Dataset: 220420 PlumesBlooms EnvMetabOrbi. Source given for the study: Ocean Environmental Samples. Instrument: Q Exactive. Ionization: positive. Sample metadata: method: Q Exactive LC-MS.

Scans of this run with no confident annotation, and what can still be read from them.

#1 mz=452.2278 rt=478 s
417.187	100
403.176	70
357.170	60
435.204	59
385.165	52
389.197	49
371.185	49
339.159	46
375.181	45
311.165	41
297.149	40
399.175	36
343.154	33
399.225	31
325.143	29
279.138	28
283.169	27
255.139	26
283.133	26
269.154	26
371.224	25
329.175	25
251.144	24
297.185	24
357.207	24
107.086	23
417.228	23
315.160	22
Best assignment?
Assigned ions: 403.176 C22H27O7+, 389.197 C22H29O6+, 385.165 C22H25O6+, 371.185 C22H27O5+, 357.170 C21H25O5+, 339.159 C21H23O4+. The ion is C23H34NO8+. Likely class: Prenol lipids.

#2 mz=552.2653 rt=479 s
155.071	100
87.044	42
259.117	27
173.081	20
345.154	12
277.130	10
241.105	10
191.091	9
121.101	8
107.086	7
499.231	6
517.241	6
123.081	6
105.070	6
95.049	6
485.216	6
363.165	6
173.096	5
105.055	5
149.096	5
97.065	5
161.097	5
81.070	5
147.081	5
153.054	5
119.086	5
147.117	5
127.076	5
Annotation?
Fragments: 345.154 C16H25O8+, 259.117 C12H19O6+, 191.091 C8H15O5+, 173.081 C8H13O4+, 155.071 C8H11O3+, 87.044 C4H7O2+. Likely CC(O)CC(=O)OC(C)CC(=O)OC(C)CC(=O)OC(C)CC(=O)OC(C)CC(=O)OC(C)CC(=O)O (C24H38O13, [M+NH4]+). Likely class: Carboxylic acids and derivatives.
Candidates for C24H38O13 [M+NH4]+, with the chance of each: CC(O)CC(=O)OC(C)CC(=O)OC(C)CC(=O)OC(C)CC(=O)OC(C)CC(=O)OC(C)CC(=O)O (0.72) | other (0.28)

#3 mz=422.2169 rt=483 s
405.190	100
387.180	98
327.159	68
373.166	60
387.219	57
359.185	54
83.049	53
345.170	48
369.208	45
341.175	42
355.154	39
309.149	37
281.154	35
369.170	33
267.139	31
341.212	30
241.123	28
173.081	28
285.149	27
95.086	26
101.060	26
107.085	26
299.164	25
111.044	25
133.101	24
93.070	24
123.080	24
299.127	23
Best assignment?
Mass differences fit NH3 to 405.190, H2O + NH3 to 387.180. Fragment formulas: 405.190 C22H29O7+, 387.180 C22H27O6+, 373.166 C21H25O6+, 359.185 C21H27O5+, 327.159 C20H23O4+, 83.049 C5H7O+. Ion C22H32NO7+, likely [M+NH4]+ of C22H28O7; structure open.

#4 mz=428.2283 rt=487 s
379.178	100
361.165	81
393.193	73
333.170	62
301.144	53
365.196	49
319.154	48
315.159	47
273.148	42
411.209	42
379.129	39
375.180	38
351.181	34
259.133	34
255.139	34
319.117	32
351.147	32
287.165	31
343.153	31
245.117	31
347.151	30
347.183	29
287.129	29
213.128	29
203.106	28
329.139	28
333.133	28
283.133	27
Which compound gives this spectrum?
Ion C21H34NO8+, likely [M+NH4]+ of C21H30O8; structure open.

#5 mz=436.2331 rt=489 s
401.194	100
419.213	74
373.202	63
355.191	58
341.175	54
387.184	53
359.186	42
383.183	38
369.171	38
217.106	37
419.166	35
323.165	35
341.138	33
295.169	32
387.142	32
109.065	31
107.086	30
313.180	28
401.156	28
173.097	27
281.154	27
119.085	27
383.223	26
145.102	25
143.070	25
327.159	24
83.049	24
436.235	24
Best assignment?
Assigned ions: 373.202 C22H29O5+, 359.186 C21H27O5+, 355.191 C22H27O4+, 341.175 C21H25O4+. Ion C23H34NO7+, likely [M+NH4]+ of C23H30O7; structure open.

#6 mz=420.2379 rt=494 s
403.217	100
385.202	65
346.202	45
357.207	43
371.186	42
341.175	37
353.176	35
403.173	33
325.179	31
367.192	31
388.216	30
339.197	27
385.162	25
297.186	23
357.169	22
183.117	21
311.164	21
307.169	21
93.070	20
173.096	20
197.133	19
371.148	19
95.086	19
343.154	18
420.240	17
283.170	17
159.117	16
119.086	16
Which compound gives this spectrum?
Mass differences fit H2O + NH3 to 385.202. Assigned ions: 385.202 C23H29O5+, 346.202 C20H28NO4+. The ion is C23H34NO6+.

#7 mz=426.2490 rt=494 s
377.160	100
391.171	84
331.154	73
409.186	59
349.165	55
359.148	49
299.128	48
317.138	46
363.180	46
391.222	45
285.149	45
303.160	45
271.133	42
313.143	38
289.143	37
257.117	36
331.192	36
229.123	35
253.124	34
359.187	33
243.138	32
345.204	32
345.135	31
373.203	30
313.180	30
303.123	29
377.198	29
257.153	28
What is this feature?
Main product ions: 363.180 C20H27O6+, 349.165 C19H25O6+, 331.154 C19H23O5+, 313.143 C19H21O4+. Ion C22H36NO7+, likely [M+NH4]+ of C22H32O7; structure open. Some main peaks are unassigned, so the spectrum may be mixed.

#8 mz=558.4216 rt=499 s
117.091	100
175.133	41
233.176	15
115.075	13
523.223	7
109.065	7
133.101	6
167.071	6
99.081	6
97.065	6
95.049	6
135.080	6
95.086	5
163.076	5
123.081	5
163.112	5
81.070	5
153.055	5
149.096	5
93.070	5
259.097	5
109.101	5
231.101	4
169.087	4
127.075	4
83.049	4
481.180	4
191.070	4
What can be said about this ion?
Peaks explained: 233.176 C12H25O4+, 175.133 C9H19O3+, 117.091 C6H13O2+. [M+NH4]+ of C27H56O10; best candidate, uncertain: PPG (9), CC(O)COC(C)COC(C)COC(C)COC(C)COC(C)COC(C)COC(C)COC(C)CO. Likely class: Organooxygen compounds.
Candidates for C27H56O10 [M+NH4]+, with the chance of each: PPG (9), CC(O)COC(C)COC(C)COC(C)COC(C)COC(C)COC(C)COC(C)COC(C)CO (0.61) | other (0.39)

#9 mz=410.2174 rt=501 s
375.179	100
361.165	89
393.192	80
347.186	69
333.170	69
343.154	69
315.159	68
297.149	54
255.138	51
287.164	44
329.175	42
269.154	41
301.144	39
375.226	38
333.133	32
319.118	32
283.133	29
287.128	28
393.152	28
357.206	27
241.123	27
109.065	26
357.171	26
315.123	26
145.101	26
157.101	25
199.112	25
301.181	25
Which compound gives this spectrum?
Mass differences fit NH3 to 393.192. Peaks explained: 393.192 C21H29O7+, 361.165 C20H25O6+, 347.186 C20H27O5+, 343.154 C20H23O5+, 333.170 C19H25O5+, 315.159 C19H23O4+. Ion C21H32NO7+, likely [M+NH4]+ of C21H28O7; structure open.

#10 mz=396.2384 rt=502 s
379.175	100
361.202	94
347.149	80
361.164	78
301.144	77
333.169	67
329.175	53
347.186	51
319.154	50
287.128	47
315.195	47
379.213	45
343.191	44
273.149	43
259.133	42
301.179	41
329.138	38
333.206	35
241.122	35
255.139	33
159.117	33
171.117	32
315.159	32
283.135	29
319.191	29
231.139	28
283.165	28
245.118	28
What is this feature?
Mass differences fit NH3 to 379.213, H2O + NH3 to 361.202. Fragment formulas: 361.202 C21H29O5+, 301.144 C18H21O4+. Ion C21H34NO6+, likely [M+NH4]+ of C21H30O6; structure open.

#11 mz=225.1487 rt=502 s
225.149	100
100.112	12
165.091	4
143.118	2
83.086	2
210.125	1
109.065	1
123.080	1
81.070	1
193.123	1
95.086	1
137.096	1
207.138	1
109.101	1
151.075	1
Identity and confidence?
Assigned ions: 165.091 C10H13O2+, 83.086 C6H11+. Ion C13H21O3+, likely [M+H]+ of C13H20O3; structure open.

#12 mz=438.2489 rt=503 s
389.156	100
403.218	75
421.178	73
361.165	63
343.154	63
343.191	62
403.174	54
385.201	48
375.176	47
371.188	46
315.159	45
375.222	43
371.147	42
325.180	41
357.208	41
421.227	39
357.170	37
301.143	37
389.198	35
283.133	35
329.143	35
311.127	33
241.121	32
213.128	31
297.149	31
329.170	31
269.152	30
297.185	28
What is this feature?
Assigned ions: 385.201 C23H29O5+, 361.165 C20H25O6+, 357.170 C21H25O5+, 343.191 C21H27O4+, 343.154 C20H23O5+, 325.180 C21H25O3+. Ion C23H36NO7+, likely [M+NH4]+ of C23H32O7; structure open.

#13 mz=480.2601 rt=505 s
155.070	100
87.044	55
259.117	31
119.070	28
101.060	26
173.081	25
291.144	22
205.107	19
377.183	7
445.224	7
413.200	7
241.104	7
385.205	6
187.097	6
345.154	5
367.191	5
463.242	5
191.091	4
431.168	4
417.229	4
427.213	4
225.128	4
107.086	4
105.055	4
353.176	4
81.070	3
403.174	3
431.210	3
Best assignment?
Ion C25H38NO8+, likely [M+NH4]+ of C25H34O8; structure open. A better scan would help confirm this.

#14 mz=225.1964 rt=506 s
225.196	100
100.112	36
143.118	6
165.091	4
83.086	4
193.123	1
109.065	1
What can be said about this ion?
Main product ions: 143.118 C7H15N2O+, 100.112 C6H14N+, 83.086 C6H11+. [M+H]+ of C13H24N2O; best candidate, uncertain: Dicyclohexylurea, O=C(NC1CCCCC1)NC1CCCCC1.
Candidates for C13H24N2O [M+H]+, with the chance of each: Dicyclohexylurea, O=C(NC1CCCCC1)NC1CCCCC1 (0.70) | other (0.30)

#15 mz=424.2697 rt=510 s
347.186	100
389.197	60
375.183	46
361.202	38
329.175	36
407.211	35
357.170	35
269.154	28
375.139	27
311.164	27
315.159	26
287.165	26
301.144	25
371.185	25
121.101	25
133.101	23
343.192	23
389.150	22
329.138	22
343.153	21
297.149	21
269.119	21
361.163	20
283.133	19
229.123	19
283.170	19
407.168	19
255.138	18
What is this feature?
Fragment formulas: 361.202 C21H29O5+, 347.186 C20H27O5+, 329.175 C20H25O4+, 311.164 C20H23O3+, 133.101 C10H13+, 121.101 C9H13+. Ion C23H38NO6+, likely [M+NH4]+ of C23H34O6; structure open. Some main peaks are unassigned, so the spectrum may be mixed.

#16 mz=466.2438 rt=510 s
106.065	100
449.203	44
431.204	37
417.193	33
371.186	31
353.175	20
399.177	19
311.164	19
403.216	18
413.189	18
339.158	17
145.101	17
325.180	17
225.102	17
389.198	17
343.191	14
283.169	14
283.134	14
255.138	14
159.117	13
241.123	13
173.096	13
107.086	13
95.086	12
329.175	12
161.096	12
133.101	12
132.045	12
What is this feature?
Peaks explained: 371.186 C22H27O5+, 353.175 C22H25O4+. Ion formula probably C24H36NO8+.

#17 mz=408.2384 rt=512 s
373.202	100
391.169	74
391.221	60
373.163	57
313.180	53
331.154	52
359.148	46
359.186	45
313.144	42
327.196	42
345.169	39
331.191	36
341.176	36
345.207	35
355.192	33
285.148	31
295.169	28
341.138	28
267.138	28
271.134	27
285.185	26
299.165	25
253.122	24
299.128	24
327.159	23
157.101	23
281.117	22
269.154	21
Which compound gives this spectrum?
Mass differences fit H2O + NH3 to 373.202. Main product ions: 373.202 C22H29O5+, 313.180 C20H25O3+. Ion C22H34NO6+, likely [M+NH4]+ of C22H30O6; structure open.

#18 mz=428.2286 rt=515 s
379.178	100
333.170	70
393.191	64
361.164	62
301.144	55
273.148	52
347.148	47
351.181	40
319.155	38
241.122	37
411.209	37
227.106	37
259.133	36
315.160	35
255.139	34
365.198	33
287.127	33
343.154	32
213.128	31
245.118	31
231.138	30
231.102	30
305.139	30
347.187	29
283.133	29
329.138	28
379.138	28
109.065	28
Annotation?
Mass differences fit H2O + NH3 to 393.191. Fragments: 393.191 C21H29O7+, 333.170 C19H25O5+. Ion C21H34NO8+, likely [M+NH4]+ of C21H30O8; structure open.

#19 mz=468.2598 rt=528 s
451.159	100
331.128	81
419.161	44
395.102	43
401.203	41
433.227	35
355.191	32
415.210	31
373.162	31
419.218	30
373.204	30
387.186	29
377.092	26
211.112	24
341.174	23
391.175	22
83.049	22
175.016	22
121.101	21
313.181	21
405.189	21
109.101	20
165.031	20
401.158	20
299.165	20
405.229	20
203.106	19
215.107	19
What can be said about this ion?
Assigned ions: 355.191 C22H27O4+, 211.112 C15H15O+. Ion C24H38NO8+, likely [M+NH4]+ of C24H34O8; structure open.
